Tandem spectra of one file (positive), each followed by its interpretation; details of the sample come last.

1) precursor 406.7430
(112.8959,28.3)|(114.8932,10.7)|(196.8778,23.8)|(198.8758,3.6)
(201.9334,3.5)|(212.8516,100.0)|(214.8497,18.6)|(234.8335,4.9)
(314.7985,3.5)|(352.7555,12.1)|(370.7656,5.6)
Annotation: Reads as inorganic or metal-containing ion. (p = 0.80). Eluted at 0.3 min.

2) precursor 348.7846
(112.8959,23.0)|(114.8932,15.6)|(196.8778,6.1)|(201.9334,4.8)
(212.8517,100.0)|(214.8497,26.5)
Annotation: Reads as inorganic or metal-containing ion. (p = 0.80). Eluted at 0.3 min.

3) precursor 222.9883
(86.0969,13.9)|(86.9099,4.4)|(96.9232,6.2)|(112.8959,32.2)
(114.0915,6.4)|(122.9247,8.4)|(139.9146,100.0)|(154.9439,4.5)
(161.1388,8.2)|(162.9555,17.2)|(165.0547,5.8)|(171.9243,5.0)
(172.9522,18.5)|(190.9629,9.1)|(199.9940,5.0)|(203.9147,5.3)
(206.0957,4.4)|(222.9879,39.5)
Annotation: Reads as inorganic or metal-containing ion. (p = 0.80). Eluted at 0.3 min.

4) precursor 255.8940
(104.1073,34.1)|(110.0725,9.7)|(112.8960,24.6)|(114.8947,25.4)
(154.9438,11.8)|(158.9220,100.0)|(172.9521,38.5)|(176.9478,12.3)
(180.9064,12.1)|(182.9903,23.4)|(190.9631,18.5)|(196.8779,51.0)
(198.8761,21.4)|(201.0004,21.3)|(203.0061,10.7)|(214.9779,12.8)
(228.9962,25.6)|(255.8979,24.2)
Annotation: Reads as inorganic or metal-containing ion. (p = 0.80). Eluted at 0.4 min.

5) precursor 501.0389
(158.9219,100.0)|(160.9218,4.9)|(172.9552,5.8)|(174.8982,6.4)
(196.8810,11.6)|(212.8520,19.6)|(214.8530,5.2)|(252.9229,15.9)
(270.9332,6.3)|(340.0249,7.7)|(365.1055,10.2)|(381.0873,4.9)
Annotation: Reads as inorganic or metal-containing ion. (p = 0.80). Eluted at 0.4 min.

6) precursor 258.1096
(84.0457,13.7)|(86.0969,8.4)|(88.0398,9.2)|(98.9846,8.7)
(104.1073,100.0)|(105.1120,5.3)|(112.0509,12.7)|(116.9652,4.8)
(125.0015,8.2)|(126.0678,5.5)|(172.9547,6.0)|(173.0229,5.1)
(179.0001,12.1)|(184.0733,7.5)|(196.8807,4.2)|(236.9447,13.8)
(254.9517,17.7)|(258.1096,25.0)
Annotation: Best ion formula, uncertain: C8H21NO6P+. Likely class: Glycerophospholipids. (p = 0.90). Eluted at 0.4 min.
Peak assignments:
86.0969: C5H12N+
88.0398: C3H6NO2+
98.9846: H4O4P+
104.1073: C5H14NO+
184.0733: C5H15NO4P+ (loss of C3H6O2)
258.1096: C8H21NO6P+ (precursor)

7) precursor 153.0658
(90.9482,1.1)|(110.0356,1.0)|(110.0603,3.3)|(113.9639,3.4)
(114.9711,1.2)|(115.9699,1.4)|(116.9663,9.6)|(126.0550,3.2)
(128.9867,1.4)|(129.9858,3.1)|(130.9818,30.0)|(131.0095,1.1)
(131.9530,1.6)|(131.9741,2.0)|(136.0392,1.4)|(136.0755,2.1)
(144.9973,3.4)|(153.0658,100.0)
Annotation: Likely formula C7H8N2O2 ([M+H]+, ion C7H9N2O2+). Eluted at 0.5 min.

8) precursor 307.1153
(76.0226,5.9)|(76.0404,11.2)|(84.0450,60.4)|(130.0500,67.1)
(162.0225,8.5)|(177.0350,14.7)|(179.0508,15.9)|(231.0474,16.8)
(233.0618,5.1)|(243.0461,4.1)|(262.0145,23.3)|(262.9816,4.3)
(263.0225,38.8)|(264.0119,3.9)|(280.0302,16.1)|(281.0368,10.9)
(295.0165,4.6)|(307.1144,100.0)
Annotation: By mass alone: 130.0500 C5H8NO3+, 84.0450 C4H6NO+. Often a marker: 84.0450 (glutamate or glutamine fragment); isomers are possible. Eluted at 0.7 min.

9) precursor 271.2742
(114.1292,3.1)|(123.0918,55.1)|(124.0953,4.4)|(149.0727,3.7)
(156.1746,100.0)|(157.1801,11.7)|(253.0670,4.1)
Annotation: By mass alone: 156.1746 C10H22N+. Formula candidates: C16H35N2O+ 0.69. The first would be C16H34N2O as [M+H]+. Eluted at 0.8 min.

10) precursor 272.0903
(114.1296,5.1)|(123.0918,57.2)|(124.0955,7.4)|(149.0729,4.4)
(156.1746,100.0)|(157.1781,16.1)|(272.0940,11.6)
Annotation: By mass alone: 123.0918 C7H11N2+. Eluted at 0.8 min.

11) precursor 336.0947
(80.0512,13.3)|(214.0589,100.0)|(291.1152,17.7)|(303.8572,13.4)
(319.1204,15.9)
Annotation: Best ion formula, uncertain: C16H15N3NaO4+. (p = 0.62). Eluted at 1.6 min.
Peak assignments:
214.0589: C9H9N3NaO2+
Structure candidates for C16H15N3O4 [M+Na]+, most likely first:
Mitonafide, CN(C)CCN1C(=O)c2cccc3cc([N+](=O)[O-])cc(c23)C1=O, p=11%
something else, p=89%

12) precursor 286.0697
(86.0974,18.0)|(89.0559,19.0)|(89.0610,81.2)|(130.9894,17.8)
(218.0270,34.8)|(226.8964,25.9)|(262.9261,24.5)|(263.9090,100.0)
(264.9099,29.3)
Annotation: Reads as inorganic or metal-containing ion. A better scan would help confirm this. (p = 0.72). Eluted at 1.6 min.

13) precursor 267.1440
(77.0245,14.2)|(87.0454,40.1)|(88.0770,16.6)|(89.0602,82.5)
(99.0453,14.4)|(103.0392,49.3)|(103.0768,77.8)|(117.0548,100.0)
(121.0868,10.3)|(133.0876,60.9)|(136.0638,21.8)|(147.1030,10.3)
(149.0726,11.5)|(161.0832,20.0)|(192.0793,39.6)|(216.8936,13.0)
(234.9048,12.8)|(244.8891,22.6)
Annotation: The ion is C11H23O7+. Another ion of the same compound would help confirm this. Eluted at 1.8 min.

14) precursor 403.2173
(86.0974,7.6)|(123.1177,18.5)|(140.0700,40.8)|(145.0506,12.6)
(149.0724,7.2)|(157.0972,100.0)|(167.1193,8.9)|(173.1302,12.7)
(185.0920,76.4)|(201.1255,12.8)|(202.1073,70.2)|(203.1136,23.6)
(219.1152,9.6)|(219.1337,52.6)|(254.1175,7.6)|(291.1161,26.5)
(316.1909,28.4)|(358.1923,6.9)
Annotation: By mass alone: 123.1177 C9H15+, 86.0974 C5H12N+. Eluted at 1.8 min.

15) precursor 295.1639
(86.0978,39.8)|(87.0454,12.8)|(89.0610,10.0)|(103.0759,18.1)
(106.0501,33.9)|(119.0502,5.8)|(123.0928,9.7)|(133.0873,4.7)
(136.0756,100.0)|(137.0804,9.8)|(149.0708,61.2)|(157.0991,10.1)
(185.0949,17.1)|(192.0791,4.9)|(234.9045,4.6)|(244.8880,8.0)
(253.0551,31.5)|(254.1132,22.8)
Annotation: Best ion formula, uncertain: C15H23N2O4+. (p = 0.58). Eluted at 1.8 min.
Peak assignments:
103.0759: C5H11O2+
106.0501: C3H8NO3+
119.0502: C8H7O+
123.0928: C7H11N2+
136.0756: C8H10NO+
149.0708: C8H9N2O+

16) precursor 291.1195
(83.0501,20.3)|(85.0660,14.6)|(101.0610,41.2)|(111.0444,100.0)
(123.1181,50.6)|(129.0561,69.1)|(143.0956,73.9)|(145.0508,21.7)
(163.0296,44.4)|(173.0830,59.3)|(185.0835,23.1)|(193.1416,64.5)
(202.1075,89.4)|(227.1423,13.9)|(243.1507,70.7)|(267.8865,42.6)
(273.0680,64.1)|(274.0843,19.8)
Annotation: By mass alone: 111.0444 C6H7O2+, 83.0501 C5H7O+. Eluted at 1.8 min.

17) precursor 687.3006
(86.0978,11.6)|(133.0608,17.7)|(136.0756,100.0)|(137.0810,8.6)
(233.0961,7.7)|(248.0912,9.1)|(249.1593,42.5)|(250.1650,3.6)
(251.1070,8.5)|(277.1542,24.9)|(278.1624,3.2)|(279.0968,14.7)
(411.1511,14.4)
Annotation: Likely formula C32H42N6O11 ([M+H]+, ion C32H43N6O11+). A better scan would help confirm this. (p = 0.80). Eluted at 2.1 min.
Peak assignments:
133.0608: C4H9N2O3+
136.0756: C8H10NO+
233.0961: C17H13O+
249.1593: C14H21N2O2+
251.1070: C17H15O2+
277.1542: C15H21N2O3+
411.1511: C17H23N4O8+
Structure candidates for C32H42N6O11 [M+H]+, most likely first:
CC(C)CC(NC(=O)C(N)Cc1ccc(O)cc1)C(=O)NC(Cc1ccc(O)cc1)C(=O)NC(CC(=O)O)C(=O)NC(CC(N)=O)C(=O)O, p=30%
CCC(C)C(NC(=O)C(N)Cc1ccc(O)cc1)C(=O)NC(Cc1ccc(O)cc1)C(=O)NC(CC(=O)O)C(=O)NC(CC(N)=O)C(=O)O (in silico), p=3%
something else, p=67%

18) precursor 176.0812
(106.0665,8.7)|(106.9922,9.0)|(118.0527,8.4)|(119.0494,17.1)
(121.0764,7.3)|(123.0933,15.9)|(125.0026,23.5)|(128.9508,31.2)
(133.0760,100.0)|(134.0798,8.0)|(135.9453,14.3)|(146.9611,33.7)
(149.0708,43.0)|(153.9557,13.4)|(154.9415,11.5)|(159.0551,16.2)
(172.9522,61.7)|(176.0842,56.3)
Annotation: Neutral losses: NH3 to 159.0551, HCN to 149.0708. By mass alone: 121.0764 C7H9N2+. Eluted at 2.2 min.

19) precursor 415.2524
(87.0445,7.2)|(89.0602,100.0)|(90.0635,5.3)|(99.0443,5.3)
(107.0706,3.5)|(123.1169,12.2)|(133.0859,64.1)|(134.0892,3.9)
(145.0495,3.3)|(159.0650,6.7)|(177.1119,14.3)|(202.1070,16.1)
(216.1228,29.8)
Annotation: Likely Nonaethylene glycol, OCCOCCOCCOCCOCCOCCOCCOCCOCCO (C18H38O10, [M+H]+). Likely class: Organooxygen compounds. (p = 0.86). Eluted at 2.3 min.
Peak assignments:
87.0445: C4H7O2+
89.0602: C4H9O2+ (*CCOCCO)
99.0443: C5H7O2+
123.1169: C9H15+
159.0650: C7H11O4+
177.1119: C8H17O4+ (*CCOCCOCCOCCO)
Structure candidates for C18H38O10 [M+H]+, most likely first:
Nonaethylene glycol, OCCOCCOCCOCCOCCOCCOCCOCCOCCO, p=86%
something else, p=14%

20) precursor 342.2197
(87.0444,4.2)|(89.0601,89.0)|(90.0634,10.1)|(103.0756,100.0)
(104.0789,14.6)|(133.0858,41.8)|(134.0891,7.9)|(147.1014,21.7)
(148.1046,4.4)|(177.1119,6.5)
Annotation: Tentatively COCCOCCOCCOCCOCCOCCOCCO (C15H32O8, [M+H]+). Likely class: Organooxygen compounds. What was isolated is the M+1 isotope of that ion. (p = 0.64). Eluted at 2.3 min.

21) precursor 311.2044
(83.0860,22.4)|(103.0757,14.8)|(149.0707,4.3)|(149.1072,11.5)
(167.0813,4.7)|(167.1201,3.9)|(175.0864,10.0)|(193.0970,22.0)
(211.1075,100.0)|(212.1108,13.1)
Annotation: By mass alone: 103.0757 C5H11O2+, 83.0860 C6H11+. Eluted at 2.5 min.

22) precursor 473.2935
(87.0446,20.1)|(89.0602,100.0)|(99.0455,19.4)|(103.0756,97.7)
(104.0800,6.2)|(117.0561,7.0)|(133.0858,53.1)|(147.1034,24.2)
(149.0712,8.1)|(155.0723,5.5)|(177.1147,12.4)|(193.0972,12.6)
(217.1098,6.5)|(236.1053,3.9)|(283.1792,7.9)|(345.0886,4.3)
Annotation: Best ion formula, uncertain: C21H45O11+. Another ion of the same compound would help confirm this. (p = 0.62). Eluted at 2.7 min.
Peak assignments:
87.0446: C4H7O2+
89.0602: C4H9O2+
103.0756: C5H11O2+

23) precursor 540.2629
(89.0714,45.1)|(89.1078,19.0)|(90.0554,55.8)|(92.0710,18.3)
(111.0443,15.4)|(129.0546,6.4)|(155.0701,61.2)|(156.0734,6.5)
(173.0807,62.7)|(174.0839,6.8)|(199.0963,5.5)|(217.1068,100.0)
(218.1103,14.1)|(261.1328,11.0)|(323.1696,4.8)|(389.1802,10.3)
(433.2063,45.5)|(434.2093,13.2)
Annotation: Best ion formula, uncertain: C23H42NO13+. (p = 0.77). Eluted at 3.3 min.
Peak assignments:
111.0443: C6H7O2+
129.0546: C6H9O3+
173.0807: C8H13O4+
199.0963: C10H15O4+
217.1068: C10H17O5+
261.1328: C12H21O6+
323.1696: C14H27O8+
389.1802: C18H29O9+
433.2063: C20H33O10+

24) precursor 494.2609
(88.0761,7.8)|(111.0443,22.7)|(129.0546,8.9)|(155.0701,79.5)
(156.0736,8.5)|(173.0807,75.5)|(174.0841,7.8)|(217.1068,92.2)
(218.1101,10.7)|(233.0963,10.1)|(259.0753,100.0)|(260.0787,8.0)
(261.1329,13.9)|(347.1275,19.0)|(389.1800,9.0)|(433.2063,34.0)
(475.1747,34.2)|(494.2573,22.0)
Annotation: By mass alone: 88.0761 C4H10NO+. Eluted at 3.4 min.

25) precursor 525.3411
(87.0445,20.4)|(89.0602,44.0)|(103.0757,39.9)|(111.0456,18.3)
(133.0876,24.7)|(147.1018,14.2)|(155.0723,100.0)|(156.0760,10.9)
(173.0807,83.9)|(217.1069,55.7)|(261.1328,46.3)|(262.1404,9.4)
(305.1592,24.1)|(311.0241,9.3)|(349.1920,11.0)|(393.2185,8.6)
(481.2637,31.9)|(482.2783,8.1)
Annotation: By mass alone: 103.0757 C5H11O2+, 89.0602 C4H9O2+, 87.0445 C4H7O2+. Often a marker: 89.0602 (polyethylene glycol unit); isomers are possible. Eluted at 3.4 min.

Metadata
Organism or sample type: Homo sapiens
MS platform: Q Exactive
Preparation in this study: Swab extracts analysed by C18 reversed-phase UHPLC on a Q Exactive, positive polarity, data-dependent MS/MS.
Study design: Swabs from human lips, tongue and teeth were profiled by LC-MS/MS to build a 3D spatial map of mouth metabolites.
Material: mouth swab
Method: C18 RP-UHPLC, Q Exactive, positive mode
Data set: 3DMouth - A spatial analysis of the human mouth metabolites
